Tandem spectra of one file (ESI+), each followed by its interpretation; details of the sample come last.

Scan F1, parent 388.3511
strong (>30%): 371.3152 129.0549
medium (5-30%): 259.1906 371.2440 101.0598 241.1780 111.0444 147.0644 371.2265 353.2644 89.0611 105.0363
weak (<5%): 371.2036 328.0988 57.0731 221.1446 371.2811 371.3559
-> Small ions: 129.0549 C6H9O3+, 111.0444 C6H7O2+. No formula scored well. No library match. Eluted at 5.7 min.

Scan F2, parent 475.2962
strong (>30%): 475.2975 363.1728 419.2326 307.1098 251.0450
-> Tentatively bis(2,4-ditert-butylphenyl) hydrogen phosphate, CC(C)(C)c1ccc(OP(=O)(O)Oc2ccc(C(C)(C)C)cc2C(C)(C)C)c(C(C)(C)C)c1 (C28H43O4P, [M+H]+). Likely class: Organic phosphoric acids and derivatives. Eluted at 5.7 min.
Annotated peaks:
  251.0450 = C12H12O4P+
  307.1098 = C16H20O4P+
  363.1728 = C20H28O4P+
  419.2326 = C24H36O4P+ (C4H8 lost)
  475.2975 = C28H44O4P+ precursor
Candidates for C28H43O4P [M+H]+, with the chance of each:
  bis(2,4-ditert-butylphenyl) hydrogen phosphate, CC(C)(C)c1ccc(OP(=O)(O)Oc2ccc(C(C)(C)C)cc2C(C)(C)C)c(C(C)(C)C)c1, p=0.59
  none of these, p=0.41

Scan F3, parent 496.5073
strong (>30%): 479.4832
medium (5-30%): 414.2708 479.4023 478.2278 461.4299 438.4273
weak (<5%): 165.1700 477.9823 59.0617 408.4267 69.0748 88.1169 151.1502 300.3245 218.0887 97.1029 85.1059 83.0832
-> Best ion formula, uncertain: C32H66NO2+. A better scan would help confirm this. Eluted at 5.7 min.
Annotated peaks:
  479.4832 = C32H63O2+ (NH3 lost)

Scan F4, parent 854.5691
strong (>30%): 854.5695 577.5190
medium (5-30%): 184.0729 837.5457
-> Best ion formula, uncertain: C43H85NO13P+. Eluted at 5.7 min.
Annotated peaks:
  184.0729 = C5H15NO4P+
  577.5190 = C37H69O4+
  837.5457 = C43H82O13P+ (NH3 lost)
  854.5695 = C43H85NO13P+ precursor

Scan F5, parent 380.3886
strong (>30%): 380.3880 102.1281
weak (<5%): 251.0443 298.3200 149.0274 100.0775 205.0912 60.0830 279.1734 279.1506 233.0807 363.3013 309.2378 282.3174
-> Small ions: 102.1281 C6H16N+. Formula candidates: C25H50NO+, score 0.57. The first would be C25H49NO as [M+H]+. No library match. Eluted at 5.7 min.

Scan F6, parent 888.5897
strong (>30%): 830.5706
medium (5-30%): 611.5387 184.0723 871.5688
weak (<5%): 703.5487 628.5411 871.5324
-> A weak lead: PI O-38:5, C47H83O12P, [M+NH4]+. A better scan would help confirm this. Eluted at 5.8 min.
Annotated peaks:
  184.0723 = C5H15NO4P+
  611.5387 = C41H71O3+
  830.5706 = C45H83O11P+•
  871.5688 = C47H84O12P+ (NH3 lost)

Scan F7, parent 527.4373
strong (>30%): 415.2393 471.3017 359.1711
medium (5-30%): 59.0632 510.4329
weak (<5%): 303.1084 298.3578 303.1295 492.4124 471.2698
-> Best ion formula, uncertain: C30H59N2O5+. This ion alone may not settle the call. Eluted at 5.8 min.

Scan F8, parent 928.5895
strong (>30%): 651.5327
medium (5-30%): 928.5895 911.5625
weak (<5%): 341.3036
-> A weak lead: PI 40:6, C49H83O13P, [M+NH4]+. Eluted at 5.8 min.
Annotated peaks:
  911.5625 = C49H84O13P+ (NH3 lost)
  928.5895 = C49H87NO13P+ precursor

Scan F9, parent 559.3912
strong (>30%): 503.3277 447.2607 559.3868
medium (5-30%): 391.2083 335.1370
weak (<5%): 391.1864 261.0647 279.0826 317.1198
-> Ion C34H56O4P+, likely [M+H]+ of C34H55O4P; structure open. A better scan would help confirm this. Eluted at 5.8 min.
Annotated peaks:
  503.3277 = C30H48O4P+ (C4H8 lost)
  559.3868 = C34H56O4P+ precursor

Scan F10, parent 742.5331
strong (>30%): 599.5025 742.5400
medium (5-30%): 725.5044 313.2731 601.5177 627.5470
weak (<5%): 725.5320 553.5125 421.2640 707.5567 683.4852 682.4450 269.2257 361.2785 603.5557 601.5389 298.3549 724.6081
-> Tentatively CCCCCC=CCC=CCC=CCC=CCCCC(=O)OC(COC(=O)CCCCCCCCCCCCCCC)COP(=O)(O)OCC or a related isomer (C41H73O8P, [M+NH4]+). Likely class: Glycerophospholipids. Eluted at 5.9 min.
Annotated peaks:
  313.2731 = C19H37O3+
  599.5025 = C39H67O4+
  601.5177 = C39H69O4+
  627.5470 = C38H76O4P+
  742.5400 = C41H77NO8P+ precursor
Candidates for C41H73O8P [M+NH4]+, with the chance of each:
  CCCCCC=CCC=CCC=CCC=CCCCC(=O)OC(COC(=O)CCCCCCCCCCCCCCC)COP(=O)(O)OCC, p=0.51
  CCCCCC=CCC=CCC=CCC=CCCCC(=O)OCC(COP(=O)(O)OCC)OC(=O)CCCCCCCCCCCCCCC (in silico), p=0.03
  none of these, p=0.46

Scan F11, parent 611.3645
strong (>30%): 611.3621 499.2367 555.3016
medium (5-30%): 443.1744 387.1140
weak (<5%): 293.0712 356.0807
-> Best ion formula, uncertain: C40H52O3P+. Likely class: Benzene and substituted derivatives. Eluted at 6.0 min.
Annotated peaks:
  387.1140 = C24H20O3P+
  443.1744 = C28H28O3P+
  499.2367 = C32H36O3P+
  555.3016 = C36H44O3P+ (C4H8 lost)
  611.3621 = C40H52O3P+ precursor
Candidates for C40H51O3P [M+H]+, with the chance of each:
  CC(C)(C)c1ccc(OP(Oc2ccc(-c3ccccc3)cc2)Oc2ccc(C(C)(C)C)cc2C(C)(C)C)c(C(C)(C)C)c1 (in silico), p=0.10
  none of these, p=0.90

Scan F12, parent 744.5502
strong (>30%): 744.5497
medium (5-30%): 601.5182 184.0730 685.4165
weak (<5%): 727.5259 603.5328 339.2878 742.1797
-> Best ion formula, uncertain: C41H79NO8P+. Likely class: Glycerophospholipids. Eluted at 6.0 min.
Annotated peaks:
  184.0730 = C5H15NO4P+
  601.5182 = C39H69O4+
  603.5328 = C39H71O4+
  727.5259 = C41H76O8P+ (NH3 lost)
  744.5497 = C41H79NO8P+ precursor

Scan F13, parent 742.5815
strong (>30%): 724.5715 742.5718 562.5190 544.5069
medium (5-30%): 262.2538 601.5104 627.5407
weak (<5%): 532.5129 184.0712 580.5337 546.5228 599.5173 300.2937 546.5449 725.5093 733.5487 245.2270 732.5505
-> Precursor loses H2O to 724.5715, C6H12O6 to 562.5190. No formula scored well. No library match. Eluted at 6.1 min.

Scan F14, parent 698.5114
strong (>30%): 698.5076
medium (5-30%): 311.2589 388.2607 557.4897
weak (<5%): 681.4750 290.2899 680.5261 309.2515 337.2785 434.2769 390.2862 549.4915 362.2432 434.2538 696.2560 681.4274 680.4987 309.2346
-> A weak lead: PE O-34:4, C39H72NO7P, [M+H]+. Eluted at 6.2 min.
Annotated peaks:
  311.2589 = C19H35O3+
  388.2607 = C20H39NO4P+
  557.4897 = C37H65O3+
  698.5076 = C39H73NO7P+ precursor

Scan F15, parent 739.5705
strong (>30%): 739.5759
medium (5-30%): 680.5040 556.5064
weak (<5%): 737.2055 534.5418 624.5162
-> Best ion formula, uncertain: C40H81N2NaO6P+. A better scan would help confirm this. Eluted at 6.2 min.

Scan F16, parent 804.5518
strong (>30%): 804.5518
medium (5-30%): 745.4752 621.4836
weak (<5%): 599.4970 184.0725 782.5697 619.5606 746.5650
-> Ion C44H80NNaO8P+, likely [M+Na]+ of C44H80NO8P; structure open. Likely class: Glycerophospholipids. Eluted at 6.3 min.
Annotated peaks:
  745.4752 = C41H71NaO8P+ (C3H9N lost)
  804.5518 = C44H80NNaO8P+ precursor

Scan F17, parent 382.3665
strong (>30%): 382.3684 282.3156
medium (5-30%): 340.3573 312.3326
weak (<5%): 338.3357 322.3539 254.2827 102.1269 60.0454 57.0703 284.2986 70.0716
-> Ion C24H48NO2+, likely [M+H]+ of C24H47NO2; structure open. Eluted at 6.4 min.
Annotated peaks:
  282.3156 = C19H40N+
  340.3573 = C22H46NO+ (C2H2O lost)
  382.3684 = C24H48NO2+ precursor

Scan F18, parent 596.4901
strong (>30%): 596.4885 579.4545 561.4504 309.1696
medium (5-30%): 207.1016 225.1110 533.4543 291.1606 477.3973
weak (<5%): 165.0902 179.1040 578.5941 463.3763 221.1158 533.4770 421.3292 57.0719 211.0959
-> Best ion formula, uncertain: C35H66NO6+. Eluted at 6.4 min.
Annotated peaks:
  165.0902 = C10H13O2+
  207.1016 = C12H15O3+
  221.1158 = C13H17O3+
  225.1110 = C12H17O4+
  291.1606 = C17H23O4+
  309.1696 = C17H25O5+
  421.3292 = C26H45O4+
  463.3763 = C29H51O4+
  477.3973 = C33H51NO+•
  533.4543 = C34H61O4+ (CH5NO2 lost)
  561.4504 = C35H61O5+ (H2O + NH3 lost)
  596.4885 = C35H66NO6+ precursor

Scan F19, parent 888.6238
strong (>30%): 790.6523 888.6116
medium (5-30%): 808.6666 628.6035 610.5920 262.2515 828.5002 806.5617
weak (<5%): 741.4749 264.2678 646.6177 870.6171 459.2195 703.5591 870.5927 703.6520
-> A weak lead: SHexCer 42:3;O2, C48H89NO11S, [M+H]+. Eluted at 6.4 min.
Annotated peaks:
  262.2515 = C18H32N+
  790.6523 = C48H88NO7+ (H2O4S lost)
  806.5617 = C46H80NO8S+ (C2H10O3 lost)
  808.6666 = C48H90NO8+ (SO3 lost)

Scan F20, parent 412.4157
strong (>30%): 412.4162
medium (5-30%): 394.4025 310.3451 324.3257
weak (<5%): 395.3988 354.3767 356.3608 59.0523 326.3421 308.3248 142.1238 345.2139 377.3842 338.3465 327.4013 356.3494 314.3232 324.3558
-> Best ion formula, uncertain: C26H54NO2+. A better scan would help confirm this. Eluted at 6.5 min.
Annotated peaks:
  310.3451 = C21H44N+
  324.3257 = C21H42NO+ (C5H12O lost)
  326.3421 = C21H44NO+ (C5H10O lost)
  394.4025 = C26H52NO+ (H2O lost)
  412.4162 = C26H54NO2+ precursor

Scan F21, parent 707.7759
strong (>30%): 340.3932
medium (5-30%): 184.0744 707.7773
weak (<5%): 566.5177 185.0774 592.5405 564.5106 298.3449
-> Formula candidates: C47H99N2O+, score 0.21. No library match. Eluted at 6.5 min.

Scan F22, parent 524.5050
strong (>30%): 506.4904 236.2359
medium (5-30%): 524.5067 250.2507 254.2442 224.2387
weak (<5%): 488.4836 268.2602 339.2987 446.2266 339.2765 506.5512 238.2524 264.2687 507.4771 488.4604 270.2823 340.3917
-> Probably Cer 33:1;O2, C33H65NO3, as [M+H]+. Eluted at 6.5 min.
Annotated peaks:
  236.2359 = C16H30N+
  488.4836 = C33H62NO+ (2 H2O lost)
  506.4904 = C33H64NO2+ (H2O lost)
  524.5067 = C33H66NO3+ precursor

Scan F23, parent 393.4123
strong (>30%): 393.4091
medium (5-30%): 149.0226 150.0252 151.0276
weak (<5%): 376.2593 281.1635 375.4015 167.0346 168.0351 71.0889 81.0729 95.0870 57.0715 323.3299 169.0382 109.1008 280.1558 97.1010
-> Precursor loses H2O to 375.4015. Small ions: 109.1008 C8H13+, 97.1010 C7H13+. No formula scored well. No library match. Eluted at 6.6 min.

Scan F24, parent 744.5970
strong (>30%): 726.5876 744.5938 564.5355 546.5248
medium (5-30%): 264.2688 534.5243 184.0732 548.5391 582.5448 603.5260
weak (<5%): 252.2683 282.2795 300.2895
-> A weak lead: HexCer 36:1;O3, C42H81NO9, [M+H]+. Eluted at 6.6 min.
Annotated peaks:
  252.2683 = C17H34N+
  264.2688 = C18H34N+
  534.5243 = C35H68NO2+
  546.5248 = C36H68NO2+
  548.5391 = C36H70NO2+
  564.5355 = C36H70NO3+
  582.5448 = C36H72NO4+
  726.5876 = C42H80NO8+ (H2O lost)
  744.5938 = C42H82NO9+ precursor

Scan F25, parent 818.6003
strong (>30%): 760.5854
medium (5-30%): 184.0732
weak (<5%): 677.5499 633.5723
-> Best ion formula, uncertain: C48H85NO7P+. A better scan would help confirm this. Some main peaks are unassigned, so the spectrum may be mixed. Eluted at 6.6 min.

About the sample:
Species: Mus musculus
Treatment: control diet
Material: dorsal root ganglia
Strain: C57BL/6
Time: 24 weeks of age
Study: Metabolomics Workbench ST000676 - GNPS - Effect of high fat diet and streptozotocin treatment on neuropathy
